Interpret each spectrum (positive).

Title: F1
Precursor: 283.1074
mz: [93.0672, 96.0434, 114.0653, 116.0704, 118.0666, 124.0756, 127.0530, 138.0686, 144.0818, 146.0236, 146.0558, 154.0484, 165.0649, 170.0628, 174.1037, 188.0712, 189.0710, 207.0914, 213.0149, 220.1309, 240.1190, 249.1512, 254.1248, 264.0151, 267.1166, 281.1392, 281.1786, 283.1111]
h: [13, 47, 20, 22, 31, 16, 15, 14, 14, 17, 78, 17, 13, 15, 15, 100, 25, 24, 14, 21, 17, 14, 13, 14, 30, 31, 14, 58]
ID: Small ions: 127.0530 C10H7+, 124.0756 C7H10NO+, 116.0704 C5H10NO2+, 114.0653 C4H8N3O+. Elutes at 137 s.

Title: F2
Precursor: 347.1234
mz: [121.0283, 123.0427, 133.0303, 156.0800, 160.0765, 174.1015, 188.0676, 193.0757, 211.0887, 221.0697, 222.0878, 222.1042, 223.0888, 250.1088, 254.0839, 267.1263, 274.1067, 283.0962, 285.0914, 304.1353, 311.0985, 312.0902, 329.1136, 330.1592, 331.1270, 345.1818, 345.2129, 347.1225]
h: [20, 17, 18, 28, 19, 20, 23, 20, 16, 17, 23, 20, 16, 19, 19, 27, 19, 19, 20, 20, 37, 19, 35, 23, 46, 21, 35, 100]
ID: Tentative composition C17H19N2O6+. Elutes at 133 s.

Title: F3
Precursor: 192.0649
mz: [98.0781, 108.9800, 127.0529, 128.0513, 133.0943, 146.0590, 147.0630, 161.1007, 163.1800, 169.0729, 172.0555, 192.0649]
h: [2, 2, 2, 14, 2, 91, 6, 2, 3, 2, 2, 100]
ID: Likely (2-oxo-2,3-dihydro-1H-indol-3-yl)acetic acid, O=C(O)CC1C(O)=Nc2ccccc21 (C10H9NO3, [M+H]+). Likely class: Indoles and derivatives. A better scan would help confirm this. Confidence 0.73. Elutes at 137 s.
Possible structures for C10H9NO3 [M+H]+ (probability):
(2-oxo-2,3-dihydro-1H-indol-3-yl)acetic acid, O=C(O)CC1C(O)=Nc2ccccc21 0.73
4-hydroxy-1,2-dihydroquinoline-2-carboxylic acid, O=C(O)C1C=C(O)c2ccccc2N1 0.03
none of these 0.24
Annotated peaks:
192.0649 precursor
146.0590 C9H8NO+

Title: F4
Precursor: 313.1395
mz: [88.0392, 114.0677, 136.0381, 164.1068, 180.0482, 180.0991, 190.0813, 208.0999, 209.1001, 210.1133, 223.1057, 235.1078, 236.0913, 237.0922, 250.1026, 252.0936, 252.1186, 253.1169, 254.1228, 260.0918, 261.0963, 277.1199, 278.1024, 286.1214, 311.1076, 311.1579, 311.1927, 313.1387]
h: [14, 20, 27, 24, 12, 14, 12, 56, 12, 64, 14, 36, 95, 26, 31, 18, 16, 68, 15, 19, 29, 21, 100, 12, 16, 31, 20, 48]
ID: Formula candidates: C14H21N2O6+ 0.36. Neutral losses: H2O + NH3 to 278.1024, C2H4O2 to 253.1169. Small ions: 164.1068 C10H14NO+, 88.0392 C3H6NO2+. Elutes at 137 s.

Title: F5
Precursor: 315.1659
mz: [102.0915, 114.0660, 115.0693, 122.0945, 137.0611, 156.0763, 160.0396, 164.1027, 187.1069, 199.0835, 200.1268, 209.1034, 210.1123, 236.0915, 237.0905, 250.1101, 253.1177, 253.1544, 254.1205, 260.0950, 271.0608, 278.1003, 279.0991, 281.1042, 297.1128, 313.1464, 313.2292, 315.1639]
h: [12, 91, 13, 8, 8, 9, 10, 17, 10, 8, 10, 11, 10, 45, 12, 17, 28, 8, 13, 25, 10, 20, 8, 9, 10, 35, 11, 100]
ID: Small ions: 156.0763 C6H10N3O2+, 102.0915 C5H12NO+. Elutes at 133 s.

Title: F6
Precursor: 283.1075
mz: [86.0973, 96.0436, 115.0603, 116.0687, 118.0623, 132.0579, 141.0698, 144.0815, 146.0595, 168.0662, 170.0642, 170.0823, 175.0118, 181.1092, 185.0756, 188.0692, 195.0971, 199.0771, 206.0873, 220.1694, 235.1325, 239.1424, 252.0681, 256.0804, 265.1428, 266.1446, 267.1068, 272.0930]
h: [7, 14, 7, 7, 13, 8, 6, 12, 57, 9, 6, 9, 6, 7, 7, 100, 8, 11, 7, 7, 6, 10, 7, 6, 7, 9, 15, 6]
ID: Ion C16H15N2O3+, likely [M+H]+ of C16H14N2O3; structure open. Confidence 0.83. Elutes at 137 s.
Annotated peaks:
188.0692 C11H10NO2+
146.0595 C9H8NO+
141.0698 C11H9+
96.0436 C5H6NO+

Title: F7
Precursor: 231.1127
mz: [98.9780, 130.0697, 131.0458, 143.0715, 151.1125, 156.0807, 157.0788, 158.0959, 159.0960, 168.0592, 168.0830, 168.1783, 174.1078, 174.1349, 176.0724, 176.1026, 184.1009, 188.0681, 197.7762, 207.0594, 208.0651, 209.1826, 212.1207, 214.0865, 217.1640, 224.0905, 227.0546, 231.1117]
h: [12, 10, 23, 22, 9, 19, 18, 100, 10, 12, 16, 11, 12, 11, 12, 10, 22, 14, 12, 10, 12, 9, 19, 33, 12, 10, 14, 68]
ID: The ion is C13H15N2O2+. Elutes at 136 s.

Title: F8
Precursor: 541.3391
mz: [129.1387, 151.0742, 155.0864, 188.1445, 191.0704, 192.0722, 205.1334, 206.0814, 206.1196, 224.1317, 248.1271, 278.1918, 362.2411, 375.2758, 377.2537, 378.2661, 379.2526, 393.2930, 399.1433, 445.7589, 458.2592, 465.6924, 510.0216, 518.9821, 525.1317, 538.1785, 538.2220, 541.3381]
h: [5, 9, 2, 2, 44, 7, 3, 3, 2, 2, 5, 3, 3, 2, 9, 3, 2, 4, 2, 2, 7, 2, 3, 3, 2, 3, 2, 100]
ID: Tentative composition C30H45N4O5+. A better scan would help confirm this. Confidence 0.72. Elutes at 138 s.
Annotated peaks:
541.3381 precursor
377.2537 C20H33N4O3+
362.2411 C20H32N3O3+
248.1271 C14H18NO3+
205.1334 C12H17N2O+
191.0704 C11H11O3+
151.0742 C9H11O2+
129.1387 C7H17N2+

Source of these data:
Species: Mus musculus
MS platform: Bruker impact HD (Q-TOF)
Study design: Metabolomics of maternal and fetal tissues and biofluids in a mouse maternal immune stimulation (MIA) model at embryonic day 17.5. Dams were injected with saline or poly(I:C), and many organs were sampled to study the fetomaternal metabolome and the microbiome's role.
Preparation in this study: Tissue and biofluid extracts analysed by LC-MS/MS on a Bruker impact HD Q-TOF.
Sample: time: embryonic day 17.5
Title: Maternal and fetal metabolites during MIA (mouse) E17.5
Tags: Microbiome, pregnancy, fetomaternal
